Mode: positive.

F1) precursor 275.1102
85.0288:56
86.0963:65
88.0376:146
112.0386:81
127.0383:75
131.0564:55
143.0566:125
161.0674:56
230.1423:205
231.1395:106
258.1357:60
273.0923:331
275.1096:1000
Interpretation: Small ions: 86.0963 C5H12N+, 85.0288 C4H5O2+. Commonly read as 86.0963 (leucine or isoleucine immonium), though other structures fit. Eluted at 0.5 min.

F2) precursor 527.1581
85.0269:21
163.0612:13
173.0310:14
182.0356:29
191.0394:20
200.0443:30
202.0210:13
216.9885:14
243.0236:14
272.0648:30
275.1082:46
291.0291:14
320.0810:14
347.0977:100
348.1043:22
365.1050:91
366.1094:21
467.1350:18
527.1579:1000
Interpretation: Ion C18H32NaO16+, likely [M+Na]+ of C18H32O16; structure open. Eluted at 0.5 min.

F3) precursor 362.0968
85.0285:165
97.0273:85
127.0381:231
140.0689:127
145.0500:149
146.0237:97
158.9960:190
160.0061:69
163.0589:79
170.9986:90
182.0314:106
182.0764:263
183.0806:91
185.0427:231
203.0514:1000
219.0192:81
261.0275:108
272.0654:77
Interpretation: Small ions: 145.0500 C6H9O4+, 85.0285 C4H5O2+. Eluted at 0.6 min.

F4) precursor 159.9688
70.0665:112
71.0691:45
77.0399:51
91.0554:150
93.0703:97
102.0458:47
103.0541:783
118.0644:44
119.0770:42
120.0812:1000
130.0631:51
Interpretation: Not annotated. Eluted at 0.8 min.

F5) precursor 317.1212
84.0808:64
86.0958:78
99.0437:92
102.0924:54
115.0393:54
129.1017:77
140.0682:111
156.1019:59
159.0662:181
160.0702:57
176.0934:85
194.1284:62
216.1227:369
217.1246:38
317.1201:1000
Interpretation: Small ions: 159.0662 C8H7N4+, 156.1019 C8H14NO2+, 115.0393 C5H7O3+, 99.0437 C5H7O2+, 84.0808 C5H10N+. Commonly read as 84.0808 (lysine or pipecolate immonium), though other structures fit. Eluted at 2.9 min.

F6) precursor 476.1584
105.0707:79 C8H9+
133.0636:208
161.0591:1000 C10H9O2+
162.0627:143
193.0862:431 C11H13O3+
194.0908:52
Interpretation: Best ion formula, uncertain: C20H30NO10S+. Estimated probability 0.69. Eluted at 3.1 min.

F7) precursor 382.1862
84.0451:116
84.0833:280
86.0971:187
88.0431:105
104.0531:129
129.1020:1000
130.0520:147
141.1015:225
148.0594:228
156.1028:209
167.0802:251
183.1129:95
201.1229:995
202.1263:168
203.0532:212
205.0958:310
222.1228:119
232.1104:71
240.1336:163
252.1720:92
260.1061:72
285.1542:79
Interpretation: Small ions: 129.1020 C6H13N2O+. Eluted at 3.2 min.

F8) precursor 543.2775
70.0647:125 C4H8N+
86.0966:493 C5H12N+
115.0856:97
143.1186:110 C7H15N2O+
148.0611:243
159.0755:180
185.1646:80 C10H21N2O+
187.0704:499
198.1235:300 C9H16N3O2+
213.1590:129 C11H21N2O2+
226.1179:647 C10H16N3O3+
241.0813:96 C10H13N2O5+
247.1290:246 C10H19N2O5+
258.1087:397 C10H16N3O5+
259.0921:173 C10H15N2O6+
272.1606:120 C12H22N3O4+
276.1192:177 C10H18N3O6+
300.1546:320 C13H22N3O5+
356.1461:146 C15H22N3O7+ (loss of C8H17N3O2)
365.1082:108
373.1716:1000 C15H25N4O7+ (loss of C8H14N2O2)
374.1759:273
Interpretation: Ion C23H39N6O9+, likely [M+H]+ of C23H38N6O9; structure open. Estimated probability 0.90. Eluted at 3.2 min.

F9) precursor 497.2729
70.0672:73
127.0855:260
133.0593:104
155.0816:488 C7H11N2O2+
156.0792:47
213.0882:122 C10H9N6+
230.1127:1000 C9H16N3O4+
231.1124:73 C13H15N2O2+
232.1185:51
365.1152:46
Interpretation: [M+H]+ of C22H36N6O7; a weak lead is CCC(C)C(NC(=O)C1CCCN1C(=O)CN)C(=O)N1CCCC1C(=O)NC(CC(N)=O)C(=O)O or something close to it. Estimated probability 0.52. Eluted at 3.2 min.
Ranked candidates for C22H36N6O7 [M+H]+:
  CCC(C)C(NC(=O)C1CCCN1C(=O)CN)C(=O)N1CCCC1C(=O)NC(CC(N)=O)C(=O)O (30%)
  CC(C)CC(NC(=O)C1CCCN1C(=O)CN)C(=O)N1CCCC1C(=O)NC(CC(N)=O)C(=O)O (in silico) (10%)
  not listed (60%)

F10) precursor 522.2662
132.1019:228 C6H14NO2+
183.1136:260 C9H15N2O2+
192.0645:227 C8H8N4O2+•
198.1124:214 C10H16NO3+
201.1221:186
210.0769:211
241.1557:224 C12H21N2O3+
246.0978:635
261.1259:190 C17H15N3+•
279.1337:1000 C14H19N2O4+
281.1508:197 C15H17N6+
291.1346:228 C15H19N2O4+
307.1291:209 C15H19N2O5+
309.1454:469 C15H21N2O5+
319.1274:443 C14H17N5O4+•
327.1553:666
328.1588:204
337.1408:187
345.1671:234 C16H21N6O3+ (loss of C7H15NO4)
355.1523:187 C19H21N3O4+•
438.2227:462 C21H32N3O7+ (loss of C2H4N4)
468.2333:328 C20H32N6O7+•
Interpretation: Best ion formula, uncertain: C23H36N7O7+. This ion alone may not settle the call. Estimated probability 0.67. Eluted at 3.3 min.

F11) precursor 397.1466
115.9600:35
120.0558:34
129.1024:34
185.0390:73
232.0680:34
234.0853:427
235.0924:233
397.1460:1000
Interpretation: Candidate ion formulas, none certain: C15H21N6O7+, score 0.52. The first would be C15H20N6O7 as [M+H]+. Assuming C15H21N6O7+: fragments: 235.0924 C8H15N2O6+, 232.0680 C6H10N5O5+, 129.1024 C6H13N2O+, 120.0558 C6H6N3+. Eluted at 3.3 min.

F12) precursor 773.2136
129.0550:58 C6H9O3+
303.0498:1000 C15H11O7+
304.0524:180
365.1008:42 C21H17O6+
465.1019:394 C21H21O12+
466.1013:78
611.2328:134 C29H39O14+ (loss of C4H2O7)
622.0328:44
Interpretation: [M+H]+ of C33H40O21; a weak lead is CC1OC(OCC2OC(Oc3cc(O)c4c(=O)c(OC5OC(CO)C(O)C(O)C5O)c(-c5ccc(O)c(O)c5)oc4c3)C(O)C(O)C2O)C(O)C(O)C1O or something close to it. Likely class: Flavonoids. Estimated probability 0.53. Eluted at 3.4 min.

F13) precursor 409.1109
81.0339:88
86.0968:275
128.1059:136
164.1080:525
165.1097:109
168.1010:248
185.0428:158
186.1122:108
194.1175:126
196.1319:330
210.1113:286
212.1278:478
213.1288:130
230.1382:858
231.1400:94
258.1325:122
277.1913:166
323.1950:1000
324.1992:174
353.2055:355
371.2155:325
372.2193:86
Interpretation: Small ions: 86.0968 C5H12N+, 81.0339 C5H5O+. Commonly read as 86.0968 (leucine or isoleucine immonium), though other structures fit. Eluted at 3.5 min.

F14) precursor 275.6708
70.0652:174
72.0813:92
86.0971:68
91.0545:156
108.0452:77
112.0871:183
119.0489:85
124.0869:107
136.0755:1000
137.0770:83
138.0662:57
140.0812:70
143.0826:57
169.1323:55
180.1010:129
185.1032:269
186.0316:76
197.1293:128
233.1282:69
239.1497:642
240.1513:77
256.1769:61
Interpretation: Small ions: 72.0813 C4H10N+, 70.0652 C4H8N+. Commonly read as 70.0652 (proline immonium), though other structures fit. Eluted at 3.5 min.

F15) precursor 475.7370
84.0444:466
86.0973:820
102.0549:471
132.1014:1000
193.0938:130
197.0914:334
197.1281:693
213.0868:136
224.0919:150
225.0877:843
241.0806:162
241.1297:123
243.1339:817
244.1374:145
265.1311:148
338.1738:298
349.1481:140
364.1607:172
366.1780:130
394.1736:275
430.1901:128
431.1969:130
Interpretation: Small ions: 102.0549 C4H8NO2+, 84.0444 C4H6NO+. Commonly read as 84.0444 (glutamate or glutamine fragment), though other structures fit. Eluted at 3.6 min.

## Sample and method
Source given for the study: food metagenome
Instrument: maXis
Preparation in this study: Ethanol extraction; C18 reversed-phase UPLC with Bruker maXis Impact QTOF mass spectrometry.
Method: C18 RP-UPLC, Bruker maXis Impact QTOF
Extract: ethanol
Material: food
Study: ONR - Human Diet - QTOF
Accession: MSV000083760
